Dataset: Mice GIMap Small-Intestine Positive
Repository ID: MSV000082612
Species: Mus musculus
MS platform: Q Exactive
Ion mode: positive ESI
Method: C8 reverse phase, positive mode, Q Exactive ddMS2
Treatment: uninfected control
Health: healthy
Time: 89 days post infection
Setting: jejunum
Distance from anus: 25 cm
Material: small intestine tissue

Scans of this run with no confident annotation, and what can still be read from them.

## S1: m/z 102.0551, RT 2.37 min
56.0498 708 C3H6N+ loss of CH2O2
56.9651 375
57.0338 107 C3H5O+ loss of CH3NO
57.0576 323
57.0702 130
58.0654 421 C3H8N+ loss of CO2
60.0447 284 C2H6NO+ loss of C2H2O
70.0127 120
70.0652 45
71.0730 999
72.0808 527
74.0237 121 C2H4NO2+ loss of C2H4
74.0601 89 C3H8NO+ loss of CO
79.0179 143
84.0444 185 C4H6NO+ loss of H2O
84.0808 249
85.0284 747 C4H5O2+ loss of NH3
85.0647 34
85.0886 321
88.0232 22
102.0550 335 precursor
Call: Tentative composition C4H8NO2+. May be an in-source fragment. Estimated probability 0.90.

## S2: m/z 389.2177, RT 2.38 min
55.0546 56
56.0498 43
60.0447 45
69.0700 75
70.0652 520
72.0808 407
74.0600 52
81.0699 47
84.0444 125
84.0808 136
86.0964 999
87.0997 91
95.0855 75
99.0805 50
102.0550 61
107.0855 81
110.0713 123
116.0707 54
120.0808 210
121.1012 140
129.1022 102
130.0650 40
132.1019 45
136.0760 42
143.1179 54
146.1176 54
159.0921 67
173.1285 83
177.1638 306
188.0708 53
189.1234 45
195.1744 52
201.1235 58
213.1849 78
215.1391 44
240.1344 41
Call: Ranked ion formulas (unconfirmed): C20H29N4O4+ (score 0.31, explains 96%). Small ions: 173.1285 C8H17N2O2+, 159.0921 C10H11N2+, 146.1176 C7H16NO2+, 143.1179 C7H15N2O+, 129.1022 C6H13N2O+, 121.1012 C9H13+, 120.0808 C8H10N+, 116.0707 C5H10NO2+, 110.0713 C5H8N3+, 107.0855 C8H11+, 102.0550 C4H8NO2+, 95.0855 C7H11+, 86.0964 C5H12N+, 84.0808 C5H10N+, 84.0444 C4H6NO+, 74.0600 C3H8NO+, 72.0808 C4H10N+, 70.0652 C4H8N+, 69.0700 C5H9+, 55.0546 C4H7+. Possible markers: 120.0808 (phenylalanine immonium), 86.0964 (leucine or isoleucine immonium), 70.0652 (proline immonium).

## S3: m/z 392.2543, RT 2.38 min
56.0498 22
69.0700 56 C5H9+
70.0652 260 C4H8N+
72.0808 84 C4H10N+
84.0445 47 C4H6NO+
84.0808 59 C5H10N+
86.0964 999 C5H12N+
110.0713 68 C5H8N3+
116.0707 46 C5H10NO2+
120.0808 439 C8H10N+
129.1021 27
132.1020 25
136.0758 22
149.0234 59 C8H5O3+
150.0268 34
166.0863 25
199.1806 180 C11H23N2O+ loss of C10H11NO3
227.1754 99 C12H23N2O2+ loss of C9H11NO2
233.1648 157 C14H21N2O+ loss of C7H13NO3
261.1598 81 C15H21N2O2+ loss of C6H13NO2
279.1702 63 C15H23N2O3+ loss of C6H11NO
Call: [M+H]+ of C21H33N3O4; a weak lead is Leu-Phe-Ile, CCC(C)C(NC(=O)C(Cc1ccccc1)NC(=O)C(N)CC(C)C)C(=O)O or something close to it. Estimated probability 0.53.
Structure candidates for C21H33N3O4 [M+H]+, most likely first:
- 9% Ile-Phe-Ile, CCC(C)C(N)C(=O)NC(Cc1ccccc1)C(=O)NC(C(=O)O)C(C)CC
- 7% Leu-Phe-Ile, CCC(C)C(NC(=O)C(Cc1ccccc1)NC(=O)C(N)CC(C)C)C(=O)O
- 5% Leu-Phe-Leu, CC(C)CC(N)C(=O)NC(Cc1ccccc1)C(=O)NC(CC(C)C)C(=O)O
- 3% Ile-Phe-Leu, CCC(C)C(N)C(=O)NC(Cc1ccccc1)C(=O)NC(CC(C)C)C(=O)O
- 76% other

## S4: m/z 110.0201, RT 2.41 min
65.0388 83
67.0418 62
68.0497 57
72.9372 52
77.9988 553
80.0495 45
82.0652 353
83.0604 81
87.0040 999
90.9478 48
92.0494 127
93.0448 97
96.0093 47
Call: Small ions: 65.0388 C5H5+.

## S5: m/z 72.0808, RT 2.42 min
53.0390 34
55.0182 26
55.0546 779 C4H7+ loss of NH3
56.0498 39 C3H6N+ loss of CH4
57.0576 213
72.0808 999 precursor
Call: The ion is C4H10N+. May be an in-source fragment. Estimated probability 1.00.

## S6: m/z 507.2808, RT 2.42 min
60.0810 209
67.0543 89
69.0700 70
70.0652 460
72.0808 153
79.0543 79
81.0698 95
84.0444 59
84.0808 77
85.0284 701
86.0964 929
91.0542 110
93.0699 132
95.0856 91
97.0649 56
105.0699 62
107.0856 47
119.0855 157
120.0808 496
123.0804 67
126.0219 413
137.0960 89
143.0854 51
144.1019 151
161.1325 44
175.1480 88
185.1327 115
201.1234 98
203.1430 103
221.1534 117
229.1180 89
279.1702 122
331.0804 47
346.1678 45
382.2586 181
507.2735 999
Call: Ranked ion formulas (unconfirmed): C25H39N4O7+ (score 0.17, explains 100%). Small ions: 144.1019 C7H14NO2+, 143.0854 C11H11+, 137.0960 C9H13O+, 123.0804 C8H11O+, 120.0808 C8H10N+, 119.0855 C9H11+, 107.0856 C8H11+, 105.0699 C8H9+, 97.0649 C6H9O+, 95.0856 C7H11+, 93.0699 C7H9+, 91.0542 C7H7+, 86.0964 C5H12N+, 85.0284 C4H5O2+, 84.0808 C5H10N+, 84.0444 C4H6NO+, 81.0698 C6H9+, 79.0543 C6H7+, 72.0808 C4H10N+, 70.0652 C4H8N+, 69.0700 C5H9+, 67.0543 C5H7+, 60.0810 C3H10N+. Possible markers: 120.0808 (phenylalanine immonium), 86.0964 (leucine or isoleucine immonium), 85.0284 (the acylcarnitine marker).

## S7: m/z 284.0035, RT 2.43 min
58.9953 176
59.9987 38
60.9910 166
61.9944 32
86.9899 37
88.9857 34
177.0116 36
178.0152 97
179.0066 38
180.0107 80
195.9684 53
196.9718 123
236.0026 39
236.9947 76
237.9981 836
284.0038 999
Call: Ranked ion formulas (unconfirmed): C11H10NO4S2+ (score 0.12, explains 50%). Mass differences fit CH2O2 to 237.9981.

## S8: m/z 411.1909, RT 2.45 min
70.0652 26
72.0808 60 C4H10N+
89.0385 47 C7H5+
89.1073 31
91.0542 36
117.0334 178 C8H5O+
119.0492 97 C8H7O+ (piece *C=Cc1ccc(O)cc1)
145.0284 562 C9H5O2+
147.0440 537 C9H7O2+ coumaroyl acylium
149.0597 63 C9H9O2+
177.0546 999 C10H9O3+ feruloyl acylium
186.0549 24
218.1178 41 C13H16NO2+ (piece *CCCCNC(=O)C=Cc1ccc(O)cc1)
235.1443 305 C13H19N2O2+ (piece *NCCCCNC(=O)C=Cc1ccc(O)cc1)
248.1280 22
261.1235 30
265.1546 259 C14H21N2O3+ loss of C9H6O2
411.1912 84 precursor
Call: [M+H]+ of C23H26N2O5, probably COc1cc(C=CC(=O)NCCCCNC(=O)C=Cc2ccc(O)cc2)ccc1O. Likely class: Cinnamic acids and derivatives. Estimated probability 0.73.
Structure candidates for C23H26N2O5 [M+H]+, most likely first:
- 73% COc1cc(C=CC(=O)NCCCCNC(=O)C=Cc2ccc(O)cc2)ccc1O
- 4% Coumaroyl feruloylputrescine, COc1cc(C=CC(=O)N(CCCCN)C(=O)C=Cc2ccc(O)cc2)ccc1O
- 23% other

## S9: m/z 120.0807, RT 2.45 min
56.0498 444 C3H6N+ loss of C5H4
57.0338 23
60.0447 56
74.0601 689
84.0444 30
91.0542 44 C7H7+ loss of CH3N
93.0699 102 C7H9+ loss of HCN
102.0550 169
103.0543 436 C8H7+ loss of NH3
120.0808 999 precursor
Call: The ion is C8H10N+. May be an in-source fragment. Estimated probability 1.00.

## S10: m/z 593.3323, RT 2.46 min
55.0545 37
70.0652 234 C4H8N+
72.0808 79 C4H10N+
83.0856 25
84.0443 25
84.0808 30
86.0964 184 C5H12N+
120.0808 70 C8H10N+
121.0891 36
126.0218 21
129.1023 22
136.0758 107 C8H10NO+
164.0706 114 C9H10NO2+
166.0860 27
180.1016 51 C10H14NO2+
203.1030 29
211.1232 130 C14H15N2+
212.1308 92
225.1388 108 C15H17N2+
226.1455 23
269.1283 45 C16H17N2O2+
270.1363 66
271.1444 96 C16H19N2O2+
283.1439 63 C17H19N2O2+
285.1597 399 C17H21N2O2+
343.1651 522 C19H23N2O4+
344.1728 999 C19H24N2O4+•
345.1791 39
468.2486 104 C26H34N3O5+ loss of C7H11NO
469.2562 61
593.3330 555 precursor
Call: C33H45N4O6+; most likely C33H44N4O6 as [M+H]+. No structure assigned. Estimated probability 0.73.
Structure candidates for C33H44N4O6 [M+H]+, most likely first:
- 17% CCC1=C(C)C(CC2=NC(=Cc3[nH]c(CC4NC(=O)C(C)C4CC)c(C)c3CCC(=O)O)C(CCC(=O)O)=C2C)NC1=O (in silico)
- 83% other

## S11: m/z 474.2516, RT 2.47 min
58.9953 151 C2H3S+
67.0543 72 C5H7+
70.0652 120 C4H8N+
71.0856 178 C5H11+
72.0808 70 C4H10N+
76.0216 87 C2H6NS+
79.0542 75 C6H7+
81.0699 106 C6H9+
85.0106 197 C4H5S+
86.0059 326 C3H4NS+
86.0964 150 C5H12N+
86.9899 77 C3H3OS+
88.0215 65 C3H6NS+
91.0542 111 C7H7+
93.0699 75 C7H9+
99.0804 84 C6H11O+
102.0372 205 C4H8NS+
105.0005 55 C3H5O2S+
105.0699 95 C8H9+
117.0699 53 C9H9+
119.0855 73 C9H11+
129.0701 56 C10H9+
131.0161 190 C5H7O2S+
131.0855 70 C10H11+
132.0114 999 C4H6NO2S+
148.0426 773 C5H10NO2S+
157.1011 78 C12H13+
175.1114 58 C12H15O+
176.0376 105 C6H10NO3S+
263.2004 78 C17H27O2+
273.1848 75 C18H25O2+
289.2162 76 C19H29O2+ loss of C4H11NO5S
291.1955 106 C18H27O3+ loss of C5H13NO4S
420.2201 68 C23H34NO4S+ loss of 3 H2O
438.2306 287 C23H36NO5S+ loss of 2 H2O
456.2413 238 C23H38NO6S+ loss of H2O
Call: C23H40NO7S+; most likely C23H39NO7S as [M+H]+. No structure assigned. Estimated probability 0.86.

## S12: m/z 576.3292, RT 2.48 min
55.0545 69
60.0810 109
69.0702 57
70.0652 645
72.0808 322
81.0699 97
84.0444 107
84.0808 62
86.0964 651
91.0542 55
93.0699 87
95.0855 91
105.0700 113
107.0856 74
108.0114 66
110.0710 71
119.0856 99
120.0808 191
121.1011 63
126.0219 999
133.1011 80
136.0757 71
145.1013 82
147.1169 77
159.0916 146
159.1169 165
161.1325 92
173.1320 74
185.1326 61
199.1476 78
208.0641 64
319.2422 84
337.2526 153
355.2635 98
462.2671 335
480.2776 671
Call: Small ions: 173.1320 C13H17+, 161.1325 C12H17+, 159.1169 C12H15+, 159.0916 C10H11N2+, 147.1169 C11H15+, 145.1013 C11H13+, 136.0757 C8H10NO+, 133.1011 C10H13+, 121.1011 C9H13+, 120.0808 C8H10N+, 119.0856 C9H11+, 110.0710 C5H8N3+, 107.0856 C8H11+, 105.0700 C8H9+, 95.0855 C7H11+, 93.0699 C7H9+, 91.0542 C7H7+, 86.0964 C5H12N+, 84.0808 C5H10N+, 84.0444 C4H6NO+, 81.0699 C6H9+, 72.0808 C4H10N+, 70.0652 C4H8N+, 69.0702 C5H9+, 60.0810 C3H10N+, 55.0545 C4H7+. Possible markers: 120.0808 (phenylalanine immonium), 86.0964 (leucine or isoleucine immonium), 70.0652 (proline immonium).

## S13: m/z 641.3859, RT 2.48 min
60.0447 144 C2H6NO+
70.0652 581 C4H8N+
72.0808 93 C4H10N+
84.0444 33
84.0808 42 C5H10N+
86.0601 25
86.0964 999 C5H12N+
114.0549 50 C5H8NO2+
141.0659 50 C6H9N2O2+
173.1284 45 C8H17N2O2+
183.0764 113 C8H11N2O3+
201.0870 79 C8H13N2O4+
229.1547 268 C11H21N2O3+
268.1656 38
286.1761 58 C13H24N3O4+
296.1603 173 C14H22N3O4+
314.1708 498 C14H24N3O5+
413.2392 157 C19H33N4O6+
Call: C30H53N6O9+; most likely C30H52N6O9 as [M+H]+. No structure assigned. Estimated probability 0.81.

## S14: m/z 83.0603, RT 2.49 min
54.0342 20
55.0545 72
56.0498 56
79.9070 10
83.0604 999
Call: C4H7N2+; most likely C4H6N2 as [M+H]+. No structure assigned.

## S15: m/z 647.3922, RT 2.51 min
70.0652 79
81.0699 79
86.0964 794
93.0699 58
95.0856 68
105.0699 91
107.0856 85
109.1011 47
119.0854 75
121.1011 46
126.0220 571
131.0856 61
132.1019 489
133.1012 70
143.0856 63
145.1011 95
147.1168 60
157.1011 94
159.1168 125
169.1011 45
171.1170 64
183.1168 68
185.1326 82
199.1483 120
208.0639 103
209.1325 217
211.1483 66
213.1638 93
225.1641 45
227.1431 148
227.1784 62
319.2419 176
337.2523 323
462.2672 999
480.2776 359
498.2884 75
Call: Small ions: 171.1170 C13H15+, 159.1168 C12H15+, 157.1011 C12H13+, 147.1168 C11H15+, 145.1011 C11H13+, 143.0856 C11H11+, 133.1012 C10H13+, 132.1019 C6H14NO2+, 131.0856 C10H11+, 119.0854 C9H11+, 107.0856 C8H11+, 105.0699 C8H9+, 95.0856 C7H11+, 93.0699 C7H9+, 86.0964 C5H12N+, 81.0699 C6H9+, 70.0652 C4H8N+. Possible markers: 86.0964 (leucine or isoleucine immonium).

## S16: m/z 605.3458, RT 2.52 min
70.0652 130 C4H8N+
72.0808 128 C4H10N+
79.0542 55 C6H7+
81.0699 91 C6H9+
86.0964 96 C5H12N+
90.0549 188 C3H8NO2+
90.0913 434 C4H12NO+
93.0699 66 C7H9+
95.0855 84 C7H11+
105.0699 100 C8H9+
107.0854 86 C8H11+
109.1011 61 C8H13+
119.0857 99 C9H11+
126.0219 709 C2H8NO3S+
131.0855 78 C10H11+
133.1012 81 C10H13+
143.0857 54 C11H11+
145.1012 92 C11H13+
147.1168 74 C11H15+
157.1012 107 C12H13+
159.1169 138 C12H15+
171.1166 72 C13H15+
183.1169 67 C14H15+
185.1324 81 C14H17+
199.1481 113 C15H19+
208.0638 122 C7H14NO4S+
209.1324 201
211.1482 59 C16H19+
213.1637 102 C16H21+
227.1432 142 C16H19O+
227.1785 66 C17H23+
319.2418 170
337.2522 329 C16H37N2O3S+
462.2672 999 C26H40NO4S+ loss of C3H13NO5
480.2775 474 C26H42NO5S+ loss of C3H11NO4
498.2890 85 C26H44NO6S+ loss of C3H9NO3
Call: Tentative composition C29H53N2O9S+. Estimated probability 0.57.
